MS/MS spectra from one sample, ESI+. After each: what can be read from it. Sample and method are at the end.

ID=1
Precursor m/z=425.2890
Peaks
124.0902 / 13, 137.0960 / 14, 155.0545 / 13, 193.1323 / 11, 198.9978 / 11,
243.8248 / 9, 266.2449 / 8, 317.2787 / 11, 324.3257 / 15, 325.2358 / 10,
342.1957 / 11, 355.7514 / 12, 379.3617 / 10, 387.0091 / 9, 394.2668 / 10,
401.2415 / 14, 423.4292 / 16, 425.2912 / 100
Best ion formula, uncertain: C22H42NaO6+. Another ion of the same compound would help confirm this. RT = 7.7 min

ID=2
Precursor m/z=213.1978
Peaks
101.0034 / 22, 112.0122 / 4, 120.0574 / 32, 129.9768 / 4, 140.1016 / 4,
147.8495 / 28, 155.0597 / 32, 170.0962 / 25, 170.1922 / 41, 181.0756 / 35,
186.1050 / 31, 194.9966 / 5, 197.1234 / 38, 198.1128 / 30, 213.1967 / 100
Precursor loses HNCO to 170.1922. By mass alone: 170.1922 C11H24N+. Formula: undetermined. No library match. RT = 9.4 min

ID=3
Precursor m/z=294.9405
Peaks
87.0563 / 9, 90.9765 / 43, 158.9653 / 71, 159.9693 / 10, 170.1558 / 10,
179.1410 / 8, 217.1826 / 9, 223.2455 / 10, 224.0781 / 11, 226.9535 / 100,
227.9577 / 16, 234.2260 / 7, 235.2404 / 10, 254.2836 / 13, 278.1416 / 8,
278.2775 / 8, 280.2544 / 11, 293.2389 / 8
Likely inorganic or metal-containing ion. Estimated probability 0.80. RT = 9.9 min

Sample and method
Acquired on: maXis
Study design: Skin swabs from Hadza people and from chimpanzees, plus environmental items such as repellents, were profiled by untargeted LC-MS/MS. The design compares skin of different body sites and species against control blanks.
Run details: run type: blank; method: C18 reversed-phase, positive mode, maXis
Dataset: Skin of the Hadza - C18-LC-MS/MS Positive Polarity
